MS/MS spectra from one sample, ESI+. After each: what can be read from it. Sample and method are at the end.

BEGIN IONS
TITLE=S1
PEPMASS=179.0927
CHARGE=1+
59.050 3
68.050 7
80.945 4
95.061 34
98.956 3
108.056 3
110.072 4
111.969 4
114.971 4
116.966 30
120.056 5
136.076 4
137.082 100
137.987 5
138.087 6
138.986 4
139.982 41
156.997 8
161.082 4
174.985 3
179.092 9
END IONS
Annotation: C8H11N4O+; most likely C8H10N4O as [M+H]+. No structure assigned. Estimated probability 0.83. RT = 537 s.
Annotated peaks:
68.050 C4H6N+ (C4H5N3O lost)
95.061 C5H7N2+ (C3H4N2O lost)
120.056 C6H6N3+ (C2H5NO lost)
137.082 C6H9N4+ (C2H2O lost)
179.092 C8H11N4O+ precursor

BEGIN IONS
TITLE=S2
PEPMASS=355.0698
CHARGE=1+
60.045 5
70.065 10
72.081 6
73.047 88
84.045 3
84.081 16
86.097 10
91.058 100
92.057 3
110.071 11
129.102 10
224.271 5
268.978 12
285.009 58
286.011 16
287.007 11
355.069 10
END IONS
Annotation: Likely siloxane background ion. Estimated probability 0.95. RT = 538 s

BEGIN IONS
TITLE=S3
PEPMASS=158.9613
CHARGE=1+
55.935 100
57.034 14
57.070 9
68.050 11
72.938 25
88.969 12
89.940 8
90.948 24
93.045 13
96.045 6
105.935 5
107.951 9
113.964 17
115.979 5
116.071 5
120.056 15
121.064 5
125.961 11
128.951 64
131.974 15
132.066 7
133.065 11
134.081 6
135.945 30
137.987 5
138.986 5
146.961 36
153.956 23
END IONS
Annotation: Likely inorganic or metal-containing ion. Estimated probability 0.80. RT = 537 s

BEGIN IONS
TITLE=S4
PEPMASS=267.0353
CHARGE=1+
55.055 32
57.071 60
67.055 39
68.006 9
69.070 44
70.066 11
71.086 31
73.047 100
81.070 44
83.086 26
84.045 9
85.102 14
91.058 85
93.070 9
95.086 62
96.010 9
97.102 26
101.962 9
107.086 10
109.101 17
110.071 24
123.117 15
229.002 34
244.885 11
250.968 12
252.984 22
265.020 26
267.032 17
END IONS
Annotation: Unassigned. RT = 497 s

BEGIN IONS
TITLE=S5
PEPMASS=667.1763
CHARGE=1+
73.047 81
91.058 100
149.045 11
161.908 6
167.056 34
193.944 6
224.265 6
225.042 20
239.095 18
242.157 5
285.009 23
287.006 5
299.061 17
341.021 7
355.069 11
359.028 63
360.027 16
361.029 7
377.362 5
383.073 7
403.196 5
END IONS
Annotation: Likely siloxane background ion. Estimated probability 0.95. RT = 526 s

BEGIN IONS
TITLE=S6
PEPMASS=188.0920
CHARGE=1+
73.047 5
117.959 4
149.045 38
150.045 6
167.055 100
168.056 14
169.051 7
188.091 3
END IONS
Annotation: Likely siloxane background ion. Estimated probability 0.95. RT = 509 s

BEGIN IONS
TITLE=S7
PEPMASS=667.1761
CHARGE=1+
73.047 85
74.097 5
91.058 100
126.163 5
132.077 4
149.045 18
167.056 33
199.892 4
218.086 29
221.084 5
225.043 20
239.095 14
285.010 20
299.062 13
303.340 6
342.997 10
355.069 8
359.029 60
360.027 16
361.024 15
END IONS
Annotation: Likely siloxane background ion. Estimated probability 0.95. RT = 493 s

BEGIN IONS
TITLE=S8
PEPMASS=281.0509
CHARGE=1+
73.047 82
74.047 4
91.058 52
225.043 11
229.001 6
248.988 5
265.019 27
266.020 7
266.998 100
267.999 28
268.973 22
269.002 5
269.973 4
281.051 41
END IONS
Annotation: Likely siloxane background ion. Estimated probability 0.95. RT = 489 s

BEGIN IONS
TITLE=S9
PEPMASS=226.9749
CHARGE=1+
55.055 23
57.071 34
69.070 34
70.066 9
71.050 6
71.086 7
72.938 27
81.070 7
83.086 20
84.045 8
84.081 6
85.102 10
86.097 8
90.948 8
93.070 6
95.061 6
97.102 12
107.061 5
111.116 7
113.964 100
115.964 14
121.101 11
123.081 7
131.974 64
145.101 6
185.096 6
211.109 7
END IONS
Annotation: Likely iron adduct ion: FeC6H7N2O4+. Estimated probability 0.51. RT = 507 s

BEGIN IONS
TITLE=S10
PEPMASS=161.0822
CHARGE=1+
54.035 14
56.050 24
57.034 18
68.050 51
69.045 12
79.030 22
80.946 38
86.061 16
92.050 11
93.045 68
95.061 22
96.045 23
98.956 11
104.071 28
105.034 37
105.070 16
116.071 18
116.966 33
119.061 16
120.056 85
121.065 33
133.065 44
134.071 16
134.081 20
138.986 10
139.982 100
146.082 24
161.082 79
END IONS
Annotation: The ion is C8H9N4+. RT = 534 s

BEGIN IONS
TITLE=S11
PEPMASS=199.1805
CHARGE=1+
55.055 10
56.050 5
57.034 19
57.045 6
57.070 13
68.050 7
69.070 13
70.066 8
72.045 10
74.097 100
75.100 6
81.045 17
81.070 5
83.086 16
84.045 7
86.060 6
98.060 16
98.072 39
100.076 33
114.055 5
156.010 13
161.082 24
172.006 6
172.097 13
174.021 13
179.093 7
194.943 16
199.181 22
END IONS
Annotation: C11H23N2O+; most likely C11H22N2O as [M+H]+. No structure assigned. A better scan would help confirm this. Estimated probability 0.91. RT = 535 s.
Ranked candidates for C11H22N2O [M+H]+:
3-cyclohexyl-1,1-diethylurea, CCN(CC)C(=O)NC1CCCCC1 0.33
other 0.67
Annotated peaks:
55.055 C4H7+ (C7H16N2O lost)
56.050 C3H6N+ (C8H17NO lost)
57.034 C3H5O+ (C8H18N2 lost)
57.045 C2H5N2+ (C9H18O lost)
57.070 C4H9+ (C7H14N2O lost)
68.050 C4H6N+ (C7H17NO lost)
69.070 C5H9+ (C6H14N2O lost)
70.066 C4H8N+ (C7H15NO lost)
72.045 C3H6NO+ (C8H17N lost)
74.097 C4H12N+ (C7H11NO lost)
81.045 C4H5N2+ (C7H18O lost)
81.070 C6H9+ (C5H14N2O lost)
83.086 C6H11+ (C5H12N2O lost)
84.045 C4H6NO+ (C7H17N lost)
86.060 C4H8NO+ (C7H15N lost)
98.060 C5H8NO+ (C6H15N lost)
100.076 C5H10NO+ (C6H13N lost)
199.181 C11H23N2O+ precursor

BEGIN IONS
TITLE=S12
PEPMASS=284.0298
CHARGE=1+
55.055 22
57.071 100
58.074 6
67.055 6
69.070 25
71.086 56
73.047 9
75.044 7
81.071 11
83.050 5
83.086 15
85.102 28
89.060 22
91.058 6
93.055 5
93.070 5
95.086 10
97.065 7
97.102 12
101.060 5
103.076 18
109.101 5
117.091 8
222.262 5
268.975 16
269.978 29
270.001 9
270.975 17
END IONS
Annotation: Small ions: 93.055 C3H9O3+, 83.086 C6H11+, 83.050 C5H7O+, 81.071 C6H9+, 75.044 C3H7O2+, 69.070 C5H9+, 67.055 C5H7+. RT = 531 s

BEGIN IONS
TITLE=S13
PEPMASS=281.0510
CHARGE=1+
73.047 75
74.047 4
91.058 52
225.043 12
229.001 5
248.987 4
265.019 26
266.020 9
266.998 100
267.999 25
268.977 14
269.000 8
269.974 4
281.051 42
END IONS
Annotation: Likely siloxane background ion. Estimated probability 0.95. RT = 510 s

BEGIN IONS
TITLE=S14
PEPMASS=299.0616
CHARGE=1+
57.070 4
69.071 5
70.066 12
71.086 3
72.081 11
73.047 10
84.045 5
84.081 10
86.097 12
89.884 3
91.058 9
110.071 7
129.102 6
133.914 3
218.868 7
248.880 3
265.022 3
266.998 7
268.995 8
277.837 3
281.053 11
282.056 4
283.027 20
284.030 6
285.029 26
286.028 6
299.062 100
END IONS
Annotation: Neutral losses: H2O to 281.053. Small ions: 110.071 C5H8N3+, 86.097 C5H12N+, 84.081 C5H10N+, 84.045 C4H6NO+, 72.081 C4H10N+, 71.086 C5H11+, 70.066 C4H8N+, 57.070 C4H9+. Commonly read as 110.071 (histidine immonium), 86.097 (leucine or isoleucine immonium), 84.081 (lysine or pipecolate immonium), though other structures fit. RT = 538 s

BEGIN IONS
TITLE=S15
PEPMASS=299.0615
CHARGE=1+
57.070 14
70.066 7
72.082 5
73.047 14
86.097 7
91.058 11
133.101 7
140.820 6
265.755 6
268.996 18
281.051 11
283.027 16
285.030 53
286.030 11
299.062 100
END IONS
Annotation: Neutral losses: H2O to 281.051. Small ions: 86.097 C5H12N+, 70.066 C4H8N+. RT = 505 s

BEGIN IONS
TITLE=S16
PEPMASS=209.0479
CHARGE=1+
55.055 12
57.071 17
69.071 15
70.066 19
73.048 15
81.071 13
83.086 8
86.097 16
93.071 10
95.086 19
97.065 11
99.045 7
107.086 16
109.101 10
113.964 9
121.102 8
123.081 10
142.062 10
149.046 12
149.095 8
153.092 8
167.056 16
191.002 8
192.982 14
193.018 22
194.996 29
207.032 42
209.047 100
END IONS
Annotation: Small ions: 97.065 C6H9O+. RT = 489 s

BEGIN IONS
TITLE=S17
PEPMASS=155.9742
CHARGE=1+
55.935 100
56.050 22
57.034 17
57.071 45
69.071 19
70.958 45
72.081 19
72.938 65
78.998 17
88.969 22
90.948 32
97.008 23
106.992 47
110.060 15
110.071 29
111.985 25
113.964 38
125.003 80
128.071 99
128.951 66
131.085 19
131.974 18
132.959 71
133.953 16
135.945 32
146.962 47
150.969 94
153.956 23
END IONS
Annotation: Likely iron adduct ion: FeC4H6NO2+. Estimated probability 0.97. RT = 522 s

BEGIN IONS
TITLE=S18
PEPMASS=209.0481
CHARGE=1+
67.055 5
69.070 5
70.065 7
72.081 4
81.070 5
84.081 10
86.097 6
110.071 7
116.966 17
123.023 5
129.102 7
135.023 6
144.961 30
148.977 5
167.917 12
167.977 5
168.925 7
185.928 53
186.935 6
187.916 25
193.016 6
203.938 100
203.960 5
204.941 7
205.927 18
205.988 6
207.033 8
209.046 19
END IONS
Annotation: Small ions: 110.071 C5H8N3+, 81.070 C6H9+, 70.065 C4H8N+, 69.070 C5H9+. RT = 538 s

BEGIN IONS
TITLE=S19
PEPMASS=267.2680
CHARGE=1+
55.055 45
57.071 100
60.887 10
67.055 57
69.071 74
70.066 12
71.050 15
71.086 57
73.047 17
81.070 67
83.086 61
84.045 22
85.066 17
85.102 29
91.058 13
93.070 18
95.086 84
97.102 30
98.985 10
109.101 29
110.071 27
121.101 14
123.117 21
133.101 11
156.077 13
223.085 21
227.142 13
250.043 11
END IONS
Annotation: Small ions: 123.117 C9H15+, 109.101 C8H13+, 97.102 C7H13+, 95.086 C7H11+, 85.102 C6H13+, 83.086 C6H11+, 81.070 C6H9+, 71.086 C5H11+, 71.050 C4H7O+. RT = 485 s

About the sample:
Instrument: Q Exactive HF
Study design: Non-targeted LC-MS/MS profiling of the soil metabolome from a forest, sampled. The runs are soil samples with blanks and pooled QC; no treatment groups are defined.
Run type: blank
Data set: Tuebingen Forest Soil Meta-Metabolome
Repository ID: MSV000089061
